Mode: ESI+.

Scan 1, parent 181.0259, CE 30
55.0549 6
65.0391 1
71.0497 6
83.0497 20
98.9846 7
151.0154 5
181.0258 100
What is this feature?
Ion C5H10O5P+, likely [M+H]+ of C5H9O5P; structure open. Confidence 0.70.
Chance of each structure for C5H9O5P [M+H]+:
- O=P12OCC(CO)(CO1)CO2, p=31%
- O=P1(O)OCC2(COC2)CO1 (in silico), p=6%
- other, p=63%
Assigned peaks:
- 55.0549 C4H7+ (CH3O5P lost)
- 65.0391 C5H5+ (H5O5P lost)
- 71.0497 C4H7O+ (CH3O4P lost)
- 83.0497 C5H7O+ (H3PO4 lost)
- 98.9846 H4O4P+ (C5H6O lost)
- 151.0154 C4H8O4P+ (CH2O lost)
- 181.0258 C5H10O5P+ precursor

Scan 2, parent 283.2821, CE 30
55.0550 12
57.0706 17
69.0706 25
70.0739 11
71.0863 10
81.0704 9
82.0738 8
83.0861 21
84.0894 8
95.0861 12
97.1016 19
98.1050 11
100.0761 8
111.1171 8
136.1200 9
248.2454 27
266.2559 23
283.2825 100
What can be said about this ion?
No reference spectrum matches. No formula scored well. Losses from the precursor: NH3 to 266.2559, H2O + NH3 to 248.2454. Low-mass fragments fit 83.0861 C6H11+, 81.0704 C6H9+, 69.0706 C5H9+.

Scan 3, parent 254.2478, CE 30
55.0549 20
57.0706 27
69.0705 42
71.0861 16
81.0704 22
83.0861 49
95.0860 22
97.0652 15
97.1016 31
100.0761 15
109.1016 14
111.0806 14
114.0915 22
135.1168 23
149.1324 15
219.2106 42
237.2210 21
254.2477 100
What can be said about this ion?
Ion C16H32NO+, likely [M+H]+ of C16H31NO; structure open. Likely class: Fatty Acyls. Confidence 0.74.
Assigned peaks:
- 55.0549 C4H7+ (C12H25NO lost)
- 57.0706 C4H9+ (C12H23NO lost)
- 69.0705 C5H9+ (C11H23NO lost)
- 71.0861 C5H11+ (C11H21NO lost)
- 81.0704 C6H9+ (C10H23NO lost)
- 83.0861 C6H11+ (C10H21NO lost)
- 95.0860 C7H11+ (C9H21NO lost)
- 97.0652 C6H9O+ (C10H23N lost)
- 97.1016 C7H13+ (C9H19NO lost)
- 100.0761 C5H10NO+ (C11H22 lost)
- 109.1016 C8H13+ (C8H19NO lost)
- 111.0806 C7H11O+ (C9H21N lost)
- 114.0915 C6H12NO+ (C10H20 lost)
- 135.1168 C10H15+ (C6H17NO lost)
- 219.2106 C16H27+ (H2O + NH3 lost)
- 237.2210 C16H29O+ (NH3 lost)
- 254.2477 C16H32NO+ precursor

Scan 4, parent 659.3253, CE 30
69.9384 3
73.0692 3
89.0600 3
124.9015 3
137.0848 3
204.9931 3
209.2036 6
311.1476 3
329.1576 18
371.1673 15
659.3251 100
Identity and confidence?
Ion C30H52NaO14+, likely [M+Na]+ of C30H52O14; structure open.

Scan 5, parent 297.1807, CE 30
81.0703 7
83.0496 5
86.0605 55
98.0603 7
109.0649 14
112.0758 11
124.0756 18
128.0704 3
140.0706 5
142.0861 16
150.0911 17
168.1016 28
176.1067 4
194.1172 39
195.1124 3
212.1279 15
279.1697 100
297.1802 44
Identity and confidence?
Tentative composition C15H25N2O4+. Confidence 0.87.
Assigned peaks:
- 81.0703 C6H9+
- 83.0496 C5H7O+
- 86.0605 C4H8NO+
- 98.0603 C5H8NO+ (C10H17NO3 lost)
- 109.0649 C7H9O+ (C8H16N2O3 lost)
- 112.0758 C6H10NO+ (C9H15NO3 lost)
- 124.0756 C7H10NO+ (C8H15NO3 lost)
- 140.0706 C7H10NO2+ (C8H15NO2 lost)
- 142.0861 C7H12NO2+ (C8H13NO2 lost)
- 150.0911 C9H12NO+ (C6H13NO3 lost)
- 168.1016 C9H14NO2+ (C6H11NO2 lost)
- 176.1067 C11H14NO+ (C4H11NO3 lost)
- 194.1172 C11H16NO2+ (C4H9NO2 lost)
- 212.1279 C11H18NO3+ (C4H7NO lost)
- 297.1802 C15H25N2O4+ precursor

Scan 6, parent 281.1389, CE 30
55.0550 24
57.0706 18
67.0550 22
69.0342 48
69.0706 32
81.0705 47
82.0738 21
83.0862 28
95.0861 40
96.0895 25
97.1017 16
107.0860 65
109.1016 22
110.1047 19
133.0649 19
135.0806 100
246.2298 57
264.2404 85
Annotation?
Tentative composition C15H21O5+. Confidence 0.69.
Assigned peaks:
- 55.0550 C4H7+
- 57.0706 C4H9+
- 67.0550 C5H7+
- 69.0342 C4H5O+
- 69.0706 C5H9+
- 81.0705 C6H9+
- 83.0862 C6H11+ (C9H10O5 lost)
- 95.0861 C7H11+ (C8H10O5 lost)
- 97.1017 C7H13+ (C8H8O5 lost)
- 107.0860 C8H11+ (C7H10O5 lost)
- 109.1016 C8H13+ (C7H8O5 lost)
- 133.0649 C9H9O+ (C6H12O4 lost)
- 135.0806 C9H11O+ (C6H10O4 lost)

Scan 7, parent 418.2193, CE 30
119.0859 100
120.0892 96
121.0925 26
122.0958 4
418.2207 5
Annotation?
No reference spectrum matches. Tentative formulas, best first: C19H36N3O3S2+ (score 0.12, explains 79%). Low-mass fragments fit 119.0859 C9H11+.

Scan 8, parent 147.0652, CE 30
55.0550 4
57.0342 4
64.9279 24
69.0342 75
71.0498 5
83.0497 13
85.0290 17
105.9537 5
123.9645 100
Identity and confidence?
The ion is C6H11O4+. Some main peaks are unassigned, so the spectrum may be mixed.

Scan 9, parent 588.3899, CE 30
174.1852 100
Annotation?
Tentative composition C34H54NO7+. Confidence 0.78.
Chance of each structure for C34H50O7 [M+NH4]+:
- carbenoxolone, CC1(C(=O)O)CCC2(C)CCC3(C)C(=CC(=O)C4C5(C)CCC(OC(=O)CCC(=O)O)C(C)(C)C5CCC43C)C2C1, p=27%
- other, p=73%
Assigned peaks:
- 174.1852 C10H24NO+

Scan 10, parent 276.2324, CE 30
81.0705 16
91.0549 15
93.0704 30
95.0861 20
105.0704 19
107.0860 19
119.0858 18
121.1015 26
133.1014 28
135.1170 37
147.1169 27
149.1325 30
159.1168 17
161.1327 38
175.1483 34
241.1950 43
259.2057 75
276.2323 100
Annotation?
Tentatively the lipid FA 18:4 amide (C18H29NO, [M+H]+). Confidence 0.56.
Assigned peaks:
- 81.0705 C6H9+ (C12H21NO lost)
- 91.0549 C7H7+ (C11H23NO lost)
- 93.0704 C7H9+ (C11H21NO lost)
- 95.0861 C7H11+ (C11H19NO lost)
- 105.0704 C8H9+ (C10H21NO lost)
- 107.0860 C8H11+ (C10H19NO lost)
- 119.0858 C9H11+ (C9H19NO lost)
- 121.1015 C9H13+ (C9H17NO lost)
- 133.1014 C10H13+ (C8H17NO lost)
- 135.1170 C10H15+ (C8H15NO lost)
- 147.1169 C11H15+ (C7H15NO lost)
- 149.1325 C11H17+ (C7H13NO lost)
- 159.1168 C12H15+ (C6H15NO lost)
- 161.1327 C12H17+ (C6H13NO lost)
- 175.1483 C13H19+ (C5H11NO lost)
- 241.1950 C18H25+ (H2O + NH3 lost)
- 259.2057 C18H27O+ (NH3 lost)
- 276.2323 C18H30NO+ precursor

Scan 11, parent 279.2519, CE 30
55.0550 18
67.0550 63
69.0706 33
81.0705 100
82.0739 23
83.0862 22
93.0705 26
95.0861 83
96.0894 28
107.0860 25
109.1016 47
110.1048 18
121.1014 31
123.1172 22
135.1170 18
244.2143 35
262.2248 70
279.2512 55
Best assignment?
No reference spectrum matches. No formula scored well. Losses from the precursor: H2O + NH3 to 244.2143.

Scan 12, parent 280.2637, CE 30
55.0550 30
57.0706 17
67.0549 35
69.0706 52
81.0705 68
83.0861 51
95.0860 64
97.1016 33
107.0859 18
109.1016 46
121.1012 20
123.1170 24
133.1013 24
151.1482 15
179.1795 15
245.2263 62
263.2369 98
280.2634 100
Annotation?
Tentatively the lipid FA 18:2 amide (C18H33NO, [M+H]+). Confidence 0.66.
Assigned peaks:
- 55.0550 C4H7+
- 57.0706 C4H9+
- 67.0549 C5H7+
- 69.0706 C5H9+
- 81.0705 C6H9+ (C12H25NO lost)
- 83.0861 C6H11+ (C12H23NO lost)
- 95.0860 C7H11+ (C11H23NO lost)
- 97.1016 C7H13+ (C11H21NO lost)
- 107.0859 C8H11+ (C10H23NO lost)
- 109.1016 C8H13+ (C10H21NO lost)
- 121.1012 C9H13+ (C9H21NO lost)
- 123.1170 C9H15+ (C9H19NO lost)
- 133.1013 C10H13+ (C8H21NO lost)
- 151.1482 C11H19+ (C7H15NO lost)
- 179.1795 C13H23+ (C5H11NO lost)
- 245.2263 C18H29+ (H2O + NH3 lost)
- 263.2369 C18H31O+ (NH3 lost)
- 280.2634 C18H34NO+ precursor

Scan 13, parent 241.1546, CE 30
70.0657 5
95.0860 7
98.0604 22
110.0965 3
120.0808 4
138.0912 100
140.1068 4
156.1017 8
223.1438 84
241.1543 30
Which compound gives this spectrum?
Ion C12H21N2O3+, likely [M+H]+ of C12H20N2O3; structure open. Confidence 0.89.
Assigned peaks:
- 70.0657 C4H8N+ (C8H13NO3 lost)
- 95.0860 C7H11+ (C5H10N2O3 lost)
- 98.0604 C5H8NO+ (C7H13NO2 lost)
- 138.0912 C8H12NO+ (C4H9NO2 lost)
- 140.1068 C8H14NO+ (C4H7NO2 lost)
- 156.1017 C8H14NO2+ (C4H7NO lost)
- 223.1438 C12H19N2O2+ (H2O lost)
- 241.1543 C12H21N2O3+ precursor

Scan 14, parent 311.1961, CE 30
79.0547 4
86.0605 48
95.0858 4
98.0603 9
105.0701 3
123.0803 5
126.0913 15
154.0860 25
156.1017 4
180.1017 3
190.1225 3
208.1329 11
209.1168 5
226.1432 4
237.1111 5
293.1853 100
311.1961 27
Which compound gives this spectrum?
Ion C16H27N2O4+, likely [M+H]+ of C16H26N2O4; structure open.

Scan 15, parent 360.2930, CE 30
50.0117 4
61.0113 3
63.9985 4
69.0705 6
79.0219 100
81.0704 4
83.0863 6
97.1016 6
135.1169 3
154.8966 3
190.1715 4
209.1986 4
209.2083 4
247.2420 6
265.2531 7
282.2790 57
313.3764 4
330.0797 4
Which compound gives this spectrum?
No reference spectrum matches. No formula scored well. Low-mass fragments fit 97.1016 C7H13+, 69.0705 C5H9+.

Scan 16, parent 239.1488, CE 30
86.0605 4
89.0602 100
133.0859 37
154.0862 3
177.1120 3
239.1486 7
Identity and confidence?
[M+H]+ of C10H22O6, probably pentaethylene glycol, OCCOCCOCCOCCOCCO. Confidence 0.90.
Chance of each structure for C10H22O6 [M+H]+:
- pentaethylene glycol, OCCOCCOCCOCCOCCO, p=90%
- other, p=10%
Assigned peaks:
- 89.0602 C4H9O2+ from *CCOCCO
- 133.0859 C6H13O3+ from *CCOCCOCCO
- 239.1486 C10H23O6+ precursor

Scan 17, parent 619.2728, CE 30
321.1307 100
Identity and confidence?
Tentative composition C30H44NaO12+.

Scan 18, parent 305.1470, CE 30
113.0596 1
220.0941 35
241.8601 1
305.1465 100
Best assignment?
Tentative composition C14H22N2NaO4+. Confidence 0.64.
Assigned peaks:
- 220.0941 C10H15NNaO3+ (C4H7NO lost)
- 305.1465 C14H22N2NaO4+ precursor

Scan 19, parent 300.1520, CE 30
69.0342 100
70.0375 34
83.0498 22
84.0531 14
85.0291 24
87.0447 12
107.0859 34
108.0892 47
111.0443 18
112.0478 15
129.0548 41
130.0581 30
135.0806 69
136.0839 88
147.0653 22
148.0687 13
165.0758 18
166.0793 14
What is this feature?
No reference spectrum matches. No formula scored well. Low-mass fragments fit 147.0653 C6H11O4+, 129.0548 C6H9O3+, 107.0859 C8H11+, 87.0447 C4H7O2+, 85.0291 C4H5O2+, 83.0498 C5H7O+, 69.0342 C4H5O+.

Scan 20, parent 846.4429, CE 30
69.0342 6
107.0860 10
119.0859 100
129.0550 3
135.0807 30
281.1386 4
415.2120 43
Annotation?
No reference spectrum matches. No formula scored well. Low-mass fragments fit 135.0807 C9H11O+, 119.0859 C9H11+, 107.0860 C8H11+.

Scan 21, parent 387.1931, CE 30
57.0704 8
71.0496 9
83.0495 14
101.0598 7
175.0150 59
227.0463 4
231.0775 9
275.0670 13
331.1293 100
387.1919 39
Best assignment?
Tentative composition C21H27N2O5+. Confidence 0.75.
Assigned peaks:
- 57.0704 C4H9+
- 71.0496 C4H7O+
- 83.0495 C5H7O+
- 101.0598 C5H9O2+
- 231.0775 C12H11N2O3+ (C9H16O2 lost)
- 275.0670 C13H11N2O5+ (C8H16 lost)
- 331.1293 C17H19N2O5+ (C4H8 lost)
- 387.1919 C21H27N2O5+ precursor

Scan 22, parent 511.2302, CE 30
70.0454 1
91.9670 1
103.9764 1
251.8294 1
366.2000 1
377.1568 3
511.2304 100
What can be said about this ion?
Tentative composition C27H36NaO8+.

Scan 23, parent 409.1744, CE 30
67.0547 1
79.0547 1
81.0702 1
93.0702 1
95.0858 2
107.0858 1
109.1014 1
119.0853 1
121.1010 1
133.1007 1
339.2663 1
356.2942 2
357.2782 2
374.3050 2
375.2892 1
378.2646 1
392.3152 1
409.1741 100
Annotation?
Tentative composition C21H26N2NaO5+. This ion alone may not settle the call.

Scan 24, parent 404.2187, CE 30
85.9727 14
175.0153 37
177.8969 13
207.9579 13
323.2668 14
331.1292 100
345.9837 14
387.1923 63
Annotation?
Reads as metal adduct ion. Confidence 0.57.

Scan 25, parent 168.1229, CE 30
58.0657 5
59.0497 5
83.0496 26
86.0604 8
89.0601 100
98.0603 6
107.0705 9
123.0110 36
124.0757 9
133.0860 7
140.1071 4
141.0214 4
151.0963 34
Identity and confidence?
[M+NH4]+ of C6H14O4, probably Triethylene glycol, OCCOCCOCCO. Confidence 0.80.
Chance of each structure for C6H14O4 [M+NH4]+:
- Triethylene glycol, OCCOCCOCCO, p=80%
- other, p=20%
Assigned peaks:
- 59.0497 C3H7O+ (C3H11NO3 lost)
- 83.0496 C5H7O+ (CH11NO3 lost)
- 89.0601 C4H9O2+ from *CCOCCO
- 107.0705 C4H11O3+ from *OCCOCCO
- 133.0860 C6H13O3+ (H2O + NH3 lost)
- 151.0963 C6H15O4+ (NH3 lost)
